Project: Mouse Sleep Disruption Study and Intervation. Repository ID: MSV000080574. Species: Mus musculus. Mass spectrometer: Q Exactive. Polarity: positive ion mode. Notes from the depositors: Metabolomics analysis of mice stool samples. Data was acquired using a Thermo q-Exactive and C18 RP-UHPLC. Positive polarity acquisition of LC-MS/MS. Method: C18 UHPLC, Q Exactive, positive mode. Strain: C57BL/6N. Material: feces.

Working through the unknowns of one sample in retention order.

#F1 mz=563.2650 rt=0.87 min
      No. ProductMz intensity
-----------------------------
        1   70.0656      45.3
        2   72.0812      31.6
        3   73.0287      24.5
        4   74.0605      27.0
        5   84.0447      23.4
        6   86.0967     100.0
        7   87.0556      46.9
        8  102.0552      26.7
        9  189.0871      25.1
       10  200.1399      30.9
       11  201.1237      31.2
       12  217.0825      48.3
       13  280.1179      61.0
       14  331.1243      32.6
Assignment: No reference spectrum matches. Formula: undetermined. Fragments with one fitting formula: 102.0552 C4H8NO2+, 87.0556 C3H7N2O+, 86.0967 C5H12N+, 84.0447 C4H6NO+, 74.0605 C3H8NO+, 73.0287 C3H5O2+, 72.0812 C4H10N+, 70.0656 C4H8N+.

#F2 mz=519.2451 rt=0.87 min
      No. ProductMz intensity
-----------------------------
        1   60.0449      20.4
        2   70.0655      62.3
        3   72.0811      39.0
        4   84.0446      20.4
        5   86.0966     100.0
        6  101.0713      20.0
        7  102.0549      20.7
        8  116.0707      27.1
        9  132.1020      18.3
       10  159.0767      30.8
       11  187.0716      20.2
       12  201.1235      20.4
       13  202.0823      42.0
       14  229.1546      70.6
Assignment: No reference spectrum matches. Formula: undetermined. Fragments with one fitting formula: 159.0767 C6H11N2O3+, 116.0707 C5H10NO2+, 102.0549 C4H8NO2+, 101.0713 C4H9N2O+, 86.0966 C5H12N+, 84.0446 C4H6NO+, 72.0811 C4H10N+, 70.0655 C4H8N+, 60.0449 C2H6NO+.

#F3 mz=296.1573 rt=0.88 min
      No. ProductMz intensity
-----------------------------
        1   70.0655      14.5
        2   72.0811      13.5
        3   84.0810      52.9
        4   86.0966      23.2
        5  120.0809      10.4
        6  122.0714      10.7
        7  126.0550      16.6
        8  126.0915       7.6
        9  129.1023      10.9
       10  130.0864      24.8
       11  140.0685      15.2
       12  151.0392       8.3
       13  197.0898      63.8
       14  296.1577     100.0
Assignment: Likely formula C12H23N3O4 ([M+Na]+, ion C12H23N3NaO4+). Estimated probability 0.73.
Assigned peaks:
296.1577: precursor
197.0898: C7H14N2NaO3+ loss of C5H9NO
151.0392: C8H7O3+
140.0685: C5H11NNaO2+
130.0864: C6H12NO2+
129.1023: C6H13N2O+
126.0915: C7H12NO+
126.0550: C6H8NO2+
122.0714: C6H8N3+
86.0966: C5H12N+
84.0810: C5H10N+
72.0811: C4H10N+
70.0655: C4H8N+

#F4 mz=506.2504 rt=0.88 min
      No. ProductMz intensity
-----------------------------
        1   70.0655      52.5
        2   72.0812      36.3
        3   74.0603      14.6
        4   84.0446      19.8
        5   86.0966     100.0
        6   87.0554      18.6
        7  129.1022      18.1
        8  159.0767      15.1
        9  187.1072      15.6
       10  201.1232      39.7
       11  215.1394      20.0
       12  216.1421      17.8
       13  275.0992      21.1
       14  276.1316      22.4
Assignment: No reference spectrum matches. Candidate ion formulas, none certain: C25H36N3O8+ (95% of fragment height). Fragments with one fitting formula: 159.0767 C6H11N2O3+, 87.0554 C3H7N2O+, 86.0966 C5H12N+, 84.0446 C4H6NO+, 74.0603 C3H8NO+, 72.0812 C4H10N+, 70.0655 C4H8N+.

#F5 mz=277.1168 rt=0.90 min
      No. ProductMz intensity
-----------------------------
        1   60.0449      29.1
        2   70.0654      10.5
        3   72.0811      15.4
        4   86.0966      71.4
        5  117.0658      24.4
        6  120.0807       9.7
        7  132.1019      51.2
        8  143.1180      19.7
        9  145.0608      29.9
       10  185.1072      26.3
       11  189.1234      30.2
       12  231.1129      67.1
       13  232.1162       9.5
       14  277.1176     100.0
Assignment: Ion formula probably C14H17N2O4+. Estimated probability 0.72.
Assigned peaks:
277.1176: precursor
231.1129: C13H15N2O2+ loss of CH2O2
185.1072: C12H13N2+ loss of C2H4O4
145.0608: C5H9N2O3+
117.0658: C4H9N2O2+
86.0966: C5H12N+
72.0811: C4H10N+
70.0654: C4H8N+
60.0449: C2H6NO+

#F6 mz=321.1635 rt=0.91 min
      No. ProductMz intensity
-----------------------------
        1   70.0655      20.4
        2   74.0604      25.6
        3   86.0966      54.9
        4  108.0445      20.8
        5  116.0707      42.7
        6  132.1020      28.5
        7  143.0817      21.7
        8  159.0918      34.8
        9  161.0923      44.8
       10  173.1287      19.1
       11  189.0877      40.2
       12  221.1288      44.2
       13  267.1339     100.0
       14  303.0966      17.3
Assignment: Likely formula C13H24N2O7 ([M+H]+, ion C13H25N2O7+). Estimated probability 0.89.
Assigned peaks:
267.1339: C13H19N2O4+ loss of 3 H2O
221.1288: C12H17N2O2+
189.0877: C7H13N2O4+
173.1287: C8H17N2O2+
161.0923: C6H13N2O3+
159.0918: C10H11N2+
143.0817: C6H11N2O2+
132.1020: C6H14NO2+
116.0707: C5H10NO2+
108.0445: C6H6NO+
86.0966: C5H12N+
74.0604: C3H8NO+
70.0655: C4H8N+

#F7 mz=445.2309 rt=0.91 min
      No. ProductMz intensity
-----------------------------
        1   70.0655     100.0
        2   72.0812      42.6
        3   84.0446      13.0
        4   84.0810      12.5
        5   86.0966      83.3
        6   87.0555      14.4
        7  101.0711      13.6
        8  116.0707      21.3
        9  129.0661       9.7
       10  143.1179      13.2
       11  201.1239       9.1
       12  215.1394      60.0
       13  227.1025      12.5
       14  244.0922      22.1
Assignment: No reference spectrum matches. Formula: undetermined. Fragments with one fitting formula: 129.0661 C5H9N2O2+, 116.0707 C5H10NO2+, 101.0711 C4H9N2O+, 87.0555 C3H7N2O+, 86.0966 C5H12N+, 84.0810 C5H10N+, 84.0446 C4H6NO+, 72.0812 C4H10N+, 70.0655 C4H8N+.

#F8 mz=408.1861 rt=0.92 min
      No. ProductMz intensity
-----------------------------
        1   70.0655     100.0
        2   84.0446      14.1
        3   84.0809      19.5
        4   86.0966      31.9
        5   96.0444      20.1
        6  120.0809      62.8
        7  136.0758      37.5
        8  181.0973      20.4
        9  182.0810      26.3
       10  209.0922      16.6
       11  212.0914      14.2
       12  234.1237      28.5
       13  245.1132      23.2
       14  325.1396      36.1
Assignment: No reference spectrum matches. Formula: undetermined. Losses from the precursor: C12H20O10 to 84.0809. Fragments with one fitting formula: 86.0966 C5H12N+, 84.0809 C5H10N+, 84.0446 C4H6NO+, 70.0655 C4H8N+.

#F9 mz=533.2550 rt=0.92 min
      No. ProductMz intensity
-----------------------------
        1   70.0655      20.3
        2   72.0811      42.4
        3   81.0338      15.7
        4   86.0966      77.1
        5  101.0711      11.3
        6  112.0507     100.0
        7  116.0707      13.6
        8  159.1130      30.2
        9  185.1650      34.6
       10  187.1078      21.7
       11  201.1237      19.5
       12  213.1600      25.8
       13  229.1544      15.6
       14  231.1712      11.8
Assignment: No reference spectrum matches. Formula: undetermined. Fragments with one fitting formula: 116.0707 C5H10NO2+, 101.0711 C4H9N2O+, 86.0966 C5H12N+, 81.0338 C5H5O+, 72.0811 C4H10N+, 70.0655 C4H8N+.

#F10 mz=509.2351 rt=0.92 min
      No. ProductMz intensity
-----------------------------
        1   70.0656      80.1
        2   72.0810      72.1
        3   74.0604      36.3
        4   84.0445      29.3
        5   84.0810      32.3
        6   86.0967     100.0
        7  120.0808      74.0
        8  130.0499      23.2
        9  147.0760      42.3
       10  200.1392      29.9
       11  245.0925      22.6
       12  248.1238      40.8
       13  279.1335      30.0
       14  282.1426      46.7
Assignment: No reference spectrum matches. Formula: undetermined. Fragments with one fitting formula: 147.0760 C5H11N2O3+, 130.0499 C5H8NO3+, 86.0967 C5H12N+, 84.0810 C5H10N+, 84.0445 C4H6NO+, 74.0604 C3H8NO+, 72.0810 C4H10N+, 70.0656 C4H8N+.

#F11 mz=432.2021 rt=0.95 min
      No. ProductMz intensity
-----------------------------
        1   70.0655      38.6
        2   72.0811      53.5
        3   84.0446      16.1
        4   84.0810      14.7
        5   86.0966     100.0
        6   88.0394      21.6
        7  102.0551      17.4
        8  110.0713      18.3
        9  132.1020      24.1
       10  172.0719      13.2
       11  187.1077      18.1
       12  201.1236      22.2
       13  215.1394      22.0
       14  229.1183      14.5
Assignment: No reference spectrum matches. Formula: undetermined. Fragments with one fitting formula: 102.0551 C4H8NO2+, 88.0394 C3H6NO2+, 86.0966 C5H12N+, 84.0810 C5H10N+, 84.0446 C4H6NO+, 72.0811 C4H10N+, 70.0655 C4H8N+.

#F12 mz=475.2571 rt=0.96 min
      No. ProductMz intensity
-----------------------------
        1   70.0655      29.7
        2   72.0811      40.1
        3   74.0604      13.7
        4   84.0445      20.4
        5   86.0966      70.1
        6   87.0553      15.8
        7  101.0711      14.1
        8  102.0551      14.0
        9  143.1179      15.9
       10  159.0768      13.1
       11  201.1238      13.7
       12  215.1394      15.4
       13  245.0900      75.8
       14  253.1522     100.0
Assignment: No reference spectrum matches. Formula: undetermined. Fragments with one fitting formula: 102.0551 C4H8NO2+, 101.0711 C4H9N2O+, 87.0553 C3H7N2O+, 86.0966 C5H12N+, 84.0445 C4H6NO+, 74.0604 C3H8NO+, 72.0811 C4H10N+, 70.0655 C4H8N+.

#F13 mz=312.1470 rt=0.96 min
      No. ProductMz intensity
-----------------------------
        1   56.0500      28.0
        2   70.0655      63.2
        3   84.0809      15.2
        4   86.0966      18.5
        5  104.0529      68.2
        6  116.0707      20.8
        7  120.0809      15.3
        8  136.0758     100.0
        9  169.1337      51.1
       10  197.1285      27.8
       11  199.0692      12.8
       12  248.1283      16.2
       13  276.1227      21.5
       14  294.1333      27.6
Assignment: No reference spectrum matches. Formula: undetermined. Fragments with one fitting formula: 116.0707 C5H10NO2+, 86.0966 C5H12N+, 84.0809 C5H10N+, 70.0655 C4H8N+, 56.0500 C3H6N+.

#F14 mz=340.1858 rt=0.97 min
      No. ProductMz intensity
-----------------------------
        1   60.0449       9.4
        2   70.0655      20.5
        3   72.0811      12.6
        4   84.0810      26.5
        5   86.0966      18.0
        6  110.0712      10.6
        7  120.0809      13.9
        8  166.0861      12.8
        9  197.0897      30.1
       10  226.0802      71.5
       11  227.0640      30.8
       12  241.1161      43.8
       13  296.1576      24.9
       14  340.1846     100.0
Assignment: Ion formula probably C14H27N3NaO5+. Estimated probability 0.61.
Assigned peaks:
340.1846: precursor
296.1576: C12H23N3NaO4+ loss of C2H4O
241.1161: C9H18N2NaO4+ loss of C5H9NO
227.0640: C7H12N2NaO5+
226.0802: C7H13N3NaO4+
197.0897: C7H14N2NaO3+
166.0861: C9H12NO2+
110.0712: C5H8N3+
86.0966: C5H12N+
84.0810: C5H10N+
72.0811: C4H10N+
70.0655: C4H8N+
60.0449: C2H6NO+

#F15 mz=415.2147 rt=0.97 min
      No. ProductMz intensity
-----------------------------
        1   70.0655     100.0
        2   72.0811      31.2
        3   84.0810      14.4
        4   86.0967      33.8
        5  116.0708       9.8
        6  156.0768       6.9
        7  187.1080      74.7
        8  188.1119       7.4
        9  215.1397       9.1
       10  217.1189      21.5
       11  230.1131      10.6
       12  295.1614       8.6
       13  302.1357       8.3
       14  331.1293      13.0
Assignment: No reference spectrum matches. Formula: undetermined. Fragments with one fitting formula: 156.0768 C6H10N3O2+, 116.0708 C5H10NO2+, 86.0967 C5H12N+, 84.0810 C5H10N+, 72.0811 C4H10N+, 70.0655 C4H8N+.

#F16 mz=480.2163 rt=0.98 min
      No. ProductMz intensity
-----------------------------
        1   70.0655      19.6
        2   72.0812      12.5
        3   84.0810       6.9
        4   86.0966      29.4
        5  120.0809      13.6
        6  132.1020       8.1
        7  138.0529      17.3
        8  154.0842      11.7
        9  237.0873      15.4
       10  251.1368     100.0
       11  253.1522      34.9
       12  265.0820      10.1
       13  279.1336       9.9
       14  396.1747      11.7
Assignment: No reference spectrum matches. Formula: undetermined. Fragments with one fitting formula: 86.0966 C5H12N+, 84.0810 C5H10N+, 72.0812 C4H10N+, 70.0655 C4H8N+.

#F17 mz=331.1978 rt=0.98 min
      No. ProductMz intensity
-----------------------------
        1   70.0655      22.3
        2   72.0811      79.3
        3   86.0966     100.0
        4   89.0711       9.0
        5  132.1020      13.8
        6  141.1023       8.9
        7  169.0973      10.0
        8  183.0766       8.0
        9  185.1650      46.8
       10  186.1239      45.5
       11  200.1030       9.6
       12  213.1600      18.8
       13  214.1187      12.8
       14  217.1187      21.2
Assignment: Tentatively Asn-Val-Val, CC(C)C(NC(=O)C(NC(=O)C(N)CC(N)=O)C(C)C)C(=O)O or a related isomer (C14H26N4O5, [M+H]+). Estimated probability 0.52.
Chance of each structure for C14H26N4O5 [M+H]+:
Asn-Val-Val, CC(C)C(NC(=O)C(NC(=O)C(N)CC(N)=O)C(C)C)C(=O)O 0.37
other 0.63
Assigned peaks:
217.1187: C9H17N2O4+
214.1187: C9H16N3O3+
213.1600: C11H21N2O2+
200.1030: C8H14N3O3+
186.1239: C8H16N3O2+
185.1650: C10H21N2O+
183.0766: C8H11N2O3+
169.0973: C8H13N2O2+
141.1023: C7H13N2O+
132.1020: C6H14NO2+
89.0711: C3H9N2O+
86.0966: C5H12N+
72.0811: C4H10N+
70.0655: C4H8N+

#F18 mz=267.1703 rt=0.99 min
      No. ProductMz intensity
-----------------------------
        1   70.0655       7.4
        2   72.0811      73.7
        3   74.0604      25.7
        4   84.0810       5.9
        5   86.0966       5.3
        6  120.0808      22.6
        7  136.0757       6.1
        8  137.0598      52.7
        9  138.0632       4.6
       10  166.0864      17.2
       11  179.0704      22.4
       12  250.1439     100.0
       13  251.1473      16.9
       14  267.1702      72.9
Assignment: [M+H]+ of C14H22N2O3; best candidate, uncertain: COc1cc(CCC(=O)NCCCCN)ccc1O. Class: Phenols. Estimated probability 0.51.
Chance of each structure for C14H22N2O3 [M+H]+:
COc1cc(CCC(=O)NCCCCN)ccc1O 0.51
COc1ccc(CCC(=O)NCCCCN)cc1O (in silico) 0.04
other 0.45
Assigned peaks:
267.1702: precursor
250.1439: C14H20NO3+ loss of NH3
179.0704: C10H11O3+ loss of C4H12N2
166.0864: C9H12NO2+
137.0598: C8H9O2+
136.0757: C8H10NO+
86.0966: C5H12N+
84.0810: C5H10N+
74.0604: C3H8NO+
72.0811: C4H10N+
70.0655: C4H8N+

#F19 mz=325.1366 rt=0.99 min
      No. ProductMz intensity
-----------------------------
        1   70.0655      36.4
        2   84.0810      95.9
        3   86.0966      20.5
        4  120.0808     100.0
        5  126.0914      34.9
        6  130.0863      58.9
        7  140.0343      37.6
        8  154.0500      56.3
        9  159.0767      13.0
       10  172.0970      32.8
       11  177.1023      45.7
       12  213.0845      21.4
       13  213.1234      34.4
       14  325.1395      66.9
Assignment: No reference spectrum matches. Formula: undetermined. Fragments with one fitting formula: 159.0767 C6H11N2O3+, 140.0343 C6H6NO3+, 86.0966 C5H12N+, 84.0810 C5H10N+, 70.0655 C4H8N+.

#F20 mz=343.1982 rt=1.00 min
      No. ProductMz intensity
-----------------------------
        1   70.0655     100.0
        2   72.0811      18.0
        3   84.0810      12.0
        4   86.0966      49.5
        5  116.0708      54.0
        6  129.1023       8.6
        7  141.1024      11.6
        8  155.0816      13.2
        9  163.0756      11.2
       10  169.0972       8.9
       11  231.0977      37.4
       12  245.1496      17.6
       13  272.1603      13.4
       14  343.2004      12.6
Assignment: Tentatively Leu-Asn-Pro, CC(C)CC(N)C(=O)NC(CC(N)=O)C(=O)N1CCCC1C(=O)O or a related isomer (C15H26N4O5, [M+H]+). Estimated probability 0.51.
Chance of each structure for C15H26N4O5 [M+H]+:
Leu-Asn-Pro, CC(C)CC(N)C(=O)NC(CC(N)=O)C(=O)N1CCCC1C(=O)O 0.11
Ile-Asn-Pro, CCC(C)C(N)C(=O)NC(CC(N)=O)C(=O)N1CCCC1C(=O)O 0.06
other 0.83
Assigned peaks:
343.2004: precursor
272.1603: C12H22N3O4+ loss of C3H5NO
245.1496: C11H21N2O4+ loss of C4H6N2O
231.0977: C9H15N2O5+
169.0972: C8H13N2O2+
163.0756: C10H11O2+
155.0816: C7H11N2O2+
141.1024: C7H13N2O+
129.1023: C6H13N2O+
116.0708: C5H10NO2+
86.0966: C5H12N+
84.0810: C5H10N+
72.0811: C4H10N+
70.0655: C4H8N+

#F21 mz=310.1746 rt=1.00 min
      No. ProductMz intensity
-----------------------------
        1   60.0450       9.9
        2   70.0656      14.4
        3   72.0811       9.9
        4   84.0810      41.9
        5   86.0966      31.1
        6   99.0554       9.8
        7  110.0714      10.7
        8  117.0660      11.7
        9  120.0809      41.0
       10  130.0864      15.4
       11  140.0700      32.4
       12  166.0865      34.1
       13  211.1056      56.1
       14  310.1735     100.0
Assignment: Likely formula C13H25N3O4 ([M+Na]+, ion C13H25N3NaO4+). Estimated probability 0.74.
Assigned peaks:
310.1735: precursor
211.1056: C8H16N2NaO3+ loss of C5H9NO
166.0865: C9H12NO2+
140.0700: C7H10NO2+
130.0864: C6H12NO2+
117.0660: C4H9N2O2+
110.0714: C5H8N3+
99.0554: C4H7N2O+
86.0966: C5H12N+
84.0810: C5H10N+
72.0811: C4H10N+
70.0656: C4H8N+
60.0450: C2H6NO+

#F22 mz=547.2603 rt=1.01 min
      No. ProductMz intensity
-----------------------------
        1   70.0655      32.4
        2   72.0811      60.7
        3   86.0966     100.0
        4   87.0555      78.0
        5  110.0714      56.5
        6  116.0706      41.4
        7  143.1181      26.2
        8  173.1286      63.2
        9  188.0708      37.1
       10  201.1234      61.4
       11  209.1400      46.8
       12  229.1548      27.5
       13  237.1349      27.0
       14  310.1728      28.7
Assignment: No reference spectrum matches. Formula: undetermined. Fragments with one fitting formula: 116.0706 C5H10NO2+, 87.0555 C3H7N2O+, 86.0966 C5H12N+, 72.0811 C4H10N+, 70.0655 C4H8N+.

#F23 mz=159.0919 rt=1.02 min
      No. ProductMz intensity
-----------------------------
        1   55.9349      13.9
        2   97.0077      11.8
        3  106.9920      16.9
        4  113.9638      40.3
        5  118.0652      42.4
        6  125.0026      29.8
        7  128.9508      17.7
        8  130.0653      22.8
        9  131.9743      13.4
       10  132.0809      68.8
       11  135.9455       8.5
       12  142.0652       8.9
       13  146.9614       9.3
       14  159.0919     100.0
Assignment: Ion formula C10H11N2+; adduct and structure open.

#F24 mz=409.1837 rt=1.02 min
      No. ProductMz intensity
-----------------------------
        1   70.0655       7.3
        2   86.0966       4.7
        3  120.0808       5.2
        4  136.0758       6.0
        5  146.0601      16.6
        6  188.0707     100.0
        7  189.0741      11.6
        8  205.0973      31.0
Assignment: Ion formula probably C16H34KO9+. Another ion of the same compound would help confirm this. Much of the strong signal is not assigned to this ion.

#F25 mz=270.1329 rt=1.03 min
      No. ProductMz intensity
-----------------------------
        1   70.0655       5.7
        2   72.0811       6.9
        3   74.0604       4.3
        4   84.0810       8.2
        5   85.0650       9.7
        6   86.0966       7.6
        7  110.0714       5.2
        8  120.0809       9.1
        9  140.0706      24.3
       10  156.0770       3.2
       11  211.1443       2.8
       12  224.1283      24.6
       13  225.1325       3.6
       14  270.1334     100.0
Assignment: Likely formula C13H19NO5 ([M+H]+, ion C13H20NO5+). Estimated probability 0.78.
Assigned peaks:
270.1334: precursor
224.1283: C12H18NO3+ loss of CH2O2
140.0706: C7H10NO2+
86.0966: C5H12N+
85.0650: C5H9O+
84.0810: C5H10N+
74.0604: C3H8NO+
72.0811: C4H10N+
70.0655: C4H8N+

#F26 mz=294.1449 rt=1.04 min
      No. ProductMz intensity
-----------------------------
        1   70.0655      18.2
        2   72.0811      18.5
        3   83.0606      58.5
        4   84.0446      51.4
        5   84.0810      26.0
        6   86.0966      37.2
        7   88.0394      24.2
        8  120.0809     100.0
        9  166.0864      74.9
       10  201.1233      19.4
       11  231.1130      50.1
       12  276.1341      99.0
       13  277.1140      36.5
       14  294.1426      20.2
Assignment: Tentatively Gln-Phe, NC(=O)CCC(N)C(=O)NC(Cc1ccccc1)C(=O)O or a related isomer (C14H19N3O4, [M+H]+). Class: Carboxylic acids and derivatives. Estimated probability 0.66.
Chance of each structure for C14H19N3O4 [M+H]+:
Gln-Phe, NC(=O)CCC(N)C(=O)NC(Cc1ccccc1)C(=O)O 0.66
other 0.34
Assigned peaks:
294.1426: precursor
276.1341: C14H18N3O3+ loss of H2O
231.1130: C13H15N2O2+ loss of CH5NO2
201.1233: C9H17N2O3+ loss of C5H3NO
166.0864: C9H12NO2+
88.0394: C3H6NO2+
86.0966: C5H12N+
84.0810: C5H10N+
84.0446: C4H6NO+
83.0606: C4H7N2+
72.0811: C4H10N+
70.0655: C4H8N+

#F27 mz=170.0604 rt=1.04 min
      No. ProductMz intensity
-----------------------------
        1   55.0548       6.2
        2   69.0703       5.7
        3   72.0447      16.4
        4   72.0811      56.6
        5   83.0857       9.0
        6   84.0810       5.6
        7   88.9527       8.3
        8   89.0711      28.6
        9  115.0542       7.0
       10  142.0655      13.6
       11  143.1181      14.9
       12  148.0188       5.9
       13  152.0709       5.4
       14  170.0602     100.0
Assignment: Ion formula probably C11H8NO+. Another ion of the same compound would help confirm this.

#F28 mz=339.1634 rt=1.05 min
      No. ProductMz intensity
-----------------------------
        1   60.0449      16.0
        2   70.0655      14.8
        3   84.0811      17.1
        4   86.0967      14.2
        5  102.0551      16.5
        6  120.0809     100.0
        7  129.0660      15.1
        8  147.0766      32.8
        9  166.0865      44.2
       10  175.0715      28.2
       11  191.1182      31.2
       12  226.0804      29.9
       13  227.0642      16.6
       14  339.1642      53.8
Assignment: Likely formula C13H24N4O5 ([M+Na]+, ion C13H24N4NaO5+). Estimated probability 0.78.
Assigned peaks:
339.1642: precursor
227.0642: C7H12N2NaO5+
226.0804: C7H13N3NaO4+
191.1182: C11H15N2O+
175.0715: C6H11N2O4+
166.0865: C9H12NO2+
147.0766: C5H11N2O3+
129.0660: C5H9N2O2+
102.0551: C4H8NO2+
86.0967: C5H12N+
84.0811: C5H10N+
70.0655: C4H8N+
60.0449: C2H6NO+

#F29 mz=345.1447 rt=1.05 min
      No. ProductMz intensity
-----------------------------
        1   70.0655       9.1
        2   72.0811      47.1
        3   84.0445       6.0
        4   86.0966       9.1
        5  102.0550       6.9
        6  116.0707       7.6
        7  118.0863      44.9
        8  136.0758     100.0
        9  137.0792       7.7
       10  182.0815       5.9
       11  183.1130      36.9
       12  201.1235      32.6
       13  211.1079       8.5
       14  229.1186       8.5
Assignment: Tentatively Tyr-Tyr, NC(Cc1ccc(O)cc1)C(=O)NC(Cc1ccc(O)cc1)C(=O)O or a related isomer (C18H20N2O5, [M+H]+). Class: Carboxylic acids and derivatives. Estimated probability 0.70.
Chance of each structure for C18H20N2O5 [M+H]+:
Tyr-Tyr, NC(Cc1ccc(O)cc1)C(=O)NC(Cc1ccc(O)cc1)C(=O)O 0.70
other 0.30
Assigned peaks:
229.1186: C10H17N2O4+
211.1079: C10H15N2O3+
183.1130: C9H15N2O2+
182.0815: C9H12NO3+
136.0758: C8H10NO+
118.0863: C5H12NO2+
116.0707: C5H10NO2+
102.0550: C4H8NO2+
86.0966: C5H12N+
84.0445: C4H6NO+
72.0811: C4H10N+
70.0655: C4H8N+
